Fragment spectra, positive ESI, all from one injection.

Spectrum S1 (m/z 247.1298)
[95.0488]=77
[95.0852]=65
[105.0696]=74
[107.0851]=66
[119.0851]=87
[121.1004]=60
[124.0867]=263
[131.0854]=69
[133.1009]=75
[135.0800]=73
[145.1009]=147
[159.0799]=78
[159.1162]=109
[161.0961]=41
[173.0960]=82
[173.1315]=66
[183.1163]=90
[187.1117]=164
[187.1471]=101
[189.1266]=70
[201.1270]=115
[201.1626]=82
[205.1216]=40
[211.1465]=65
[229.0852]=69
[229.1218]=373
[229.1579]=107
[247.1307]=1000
Best ion formula, uncertain: C13H20NaO3+. (p = 0.61). tR 8.4 min.
Fragment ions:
  95.0488 C6H7O+
  95.0852 C7H11+
  105.0696 C8H9+
  107.0851 C8H11+
  119.0851 C9H11+
  121.1004 C9H13+
  131.0854 C10H11+
  133.1009 C10H13+
  135.0800 C9H11O+
  145.1009 C11H13+
  159.0799 C11H11O+ (loss of C2H9NaO2)
  159.1162 C12H15+ (loss of CH5NaO3)
  161.0961 C11H13O+ (loss of C2H7NaO2)
  173.0960 C12H13O+ (loss of CH7NaO2)
  173.1315 C13H17+ (loss of H3NaO3)
  187.1117 C13H15O+ (loss of H5NaO2)
  189.1266 C13H17O+ (loss of H3NaO2)
  205.1216 C13H17O2+ (loss of H3NaO)
  247.1307 C13H20NaO3+ precursor

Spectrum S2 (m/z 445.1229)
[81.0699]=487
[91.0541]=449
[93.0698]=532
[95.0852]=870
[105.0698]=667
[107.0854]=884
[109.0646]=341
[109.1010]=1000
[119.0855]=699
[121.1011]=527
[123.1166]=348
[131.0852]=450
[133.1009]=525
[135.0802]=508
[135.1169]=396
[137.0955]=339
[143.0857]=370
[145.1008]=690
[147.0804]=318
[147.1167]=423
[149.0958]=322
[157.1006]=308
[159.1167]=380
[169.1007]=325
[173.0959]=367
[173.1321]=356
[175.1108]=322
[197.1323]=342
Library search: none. Formula: undetermined. Low-mass fragments fit 173.1321 C13H17+, 169.1007 C13H13+, 159.1167 C12H15+, 157.1006 C12H13+, 149.0958 C10H13O+, 147.1167 C11H15+, 145.1008 C11H13+, 143.0857 C11H11+, 137.0955 C9H13O+, 135.1169 C10H15+, 135.0802 C9H11O+, 133.1009 C10H13+, 131.0852 C10H11+, 123.1166 C9H15+, 121.1011 C9H13+, 119.0855 C9H11+, 109.1010 C8H13+, 109.0646 C7H9O+, 107.0854 C8H11+, 105.0698 C8H9+, 95.0852 C7H11+, 93.0698 C7H9+, 91.0541 C7H7+, 81.0699 C6H9+. Often a marker: 91.0541 (benzyl or tropylium); isomers are possible. tR 9.3 min.

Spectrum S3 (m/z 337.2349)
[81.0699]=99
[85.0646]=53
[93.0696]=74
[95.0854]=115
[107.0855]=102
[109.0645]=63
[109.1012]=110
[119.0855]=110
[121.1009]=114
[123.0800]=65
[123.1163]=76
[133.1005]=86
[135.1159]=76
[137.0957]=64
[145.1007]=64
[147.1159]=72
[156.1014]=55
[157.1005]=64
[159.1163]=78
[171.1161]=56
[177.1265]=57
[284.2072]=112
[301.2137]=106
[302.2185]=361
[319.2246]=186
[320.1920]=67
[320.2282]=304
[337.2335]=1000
C18H34NaO4+; most likely C18H34O4 as [M+Na]+. No structure assigned. Another ion of the same compound would help confirm this. (p = 0.83). tR 9.7 min.
Fragment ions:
  81.0699 C6H9+
  85.0646 C5H9O+
  93.0696 C7H9+
  95.0854 C7H11+
  107.0855 C8H11+
  109.0645 C7H9O+
  109.1012 C8H13+
  119.0855 C9H11+
  121.1009 C9H13+
  123.0800 C8H11O+
  123.1163 C9H15+
  133.1005 C10H13+
  135.1159 C10H15+
  137.0957 C9H13O+
  145.1007 C11H13+
  147.1159 C11H15+
  157.1005 C12H13+
  159.1163 C12H15+
  171.1161 C13H15+
  177.1265 C12H17O+
  319.2246 C18H32NaO3+ (loss of H2O)
  337.2335 C18H34NaO4+ precursor

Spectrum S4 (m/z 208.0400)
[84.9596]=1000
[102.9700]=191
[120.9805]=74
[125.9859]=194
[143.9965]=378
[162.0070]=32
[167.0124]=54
Likely calcium adduct ion: CaC7H10N3O2+. (p = 0.80). tR 9.0 min.

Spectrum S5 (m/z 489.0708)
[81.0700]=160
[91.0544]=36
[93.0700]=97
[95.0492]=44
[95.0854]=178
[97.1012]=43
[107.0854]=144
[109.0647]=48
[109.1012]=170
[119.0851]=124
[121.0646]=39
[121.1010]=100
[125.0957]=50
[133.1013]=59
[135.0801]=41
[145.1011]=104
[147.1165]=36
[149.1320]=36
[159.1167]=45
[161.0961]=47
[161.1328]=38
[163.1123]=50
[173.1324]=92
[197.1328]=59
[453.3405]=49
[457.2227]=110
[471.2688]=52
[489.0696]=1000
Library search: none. Tentative formulas, best first: C15H21O18+ (score 0.38, explains 83%). Low-mass fragments fit 173.1324 C13H17+, 159.1167 C12H15+, 149.1320 C11H17+, 147.1165 C11H15+, 145.1011 C11H13+, 135.0801 C9H11O+, 133.1013 C10H13+, 125.0957 C8H13O+, 121.1010 C9H13+, 121.0646 C8H9O+, 119.0851 C9H11+, 109.1012 C8H13+, 109.0647 C7H9O+, 107.0854 C8H11+, 97.1012 C7H13+, 95.0854 C7H11+, 95.0492 C6H7O+, 93.0700 C7H9+, 91.0544 C7H7+, 81.0700 C6H9+. Often a marker: 91.0544 (benzyl or tropylium); isomers are possible. tR 9.8 min.

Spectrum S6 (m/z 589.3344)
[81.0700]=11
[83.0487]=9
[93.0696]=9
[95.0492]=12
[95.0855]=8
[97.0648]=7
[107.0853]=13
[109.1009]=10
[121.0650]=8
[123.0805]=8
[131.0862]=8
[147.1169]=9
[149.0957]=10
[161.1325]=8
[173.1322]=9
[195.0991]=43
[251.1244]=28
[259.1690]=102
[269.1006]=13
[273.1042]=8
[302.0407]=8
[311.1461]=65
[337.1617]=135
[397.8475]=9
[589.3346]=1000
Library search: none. Tentative formulas, best first: C31H50NaO9+ (score 0.30, explains 90%). Low-mass fragments fit 173.1322 C13H17+, 161.1325 C12H17+, 149.0957 C10H13O+, 147.1169 C11H15+, 123.0805 C8H11O+, 121.0650 C8H9O+, 109.1009 C8H13+, 107.0853 C8H11+, 97.0648 C6H9O+, 95.0855 C7H11+, 95.0492 C6H7O+, 93.0696 C7H9+, 83.0487 C5H7O+, 81.0700 C6H9+. tR 10.1 min.

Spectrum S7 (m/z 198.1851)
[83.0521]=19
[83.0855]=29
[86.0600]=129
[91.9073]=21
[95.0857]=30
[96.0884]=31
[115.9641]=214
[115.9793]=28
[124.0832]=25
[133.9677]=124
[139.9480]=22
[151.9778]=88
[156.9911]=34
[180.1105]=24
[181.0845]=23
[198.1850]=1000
C12H24NO+; most likely C12H23NO as [M+H]+. No structure assigned. tR 9.7 min.

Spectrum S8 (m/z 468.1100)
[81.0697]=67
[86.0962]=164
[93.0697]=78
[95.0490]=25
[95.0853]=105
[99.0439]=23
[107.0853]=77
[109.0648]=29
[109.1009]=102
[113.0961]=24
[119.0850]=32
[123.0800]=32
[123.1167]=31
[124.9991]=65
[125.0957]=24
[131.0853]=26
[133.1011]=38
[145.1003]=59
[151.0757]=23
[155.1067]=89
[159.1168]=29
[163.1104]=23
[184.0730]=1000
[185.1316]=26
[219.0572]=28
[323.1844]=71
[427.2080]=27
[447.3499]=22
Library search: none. Formula: undetermined. Low-mass fragments fit 155.1067 C9H15O2+, 109.1009 C8H13+, 107.0853 C8H11+, 95.0853 C7H11+, 93.0697 C7H9+, 86.0962 C5H12N+, 81.0697 C6H9+. tR 9.5 min.
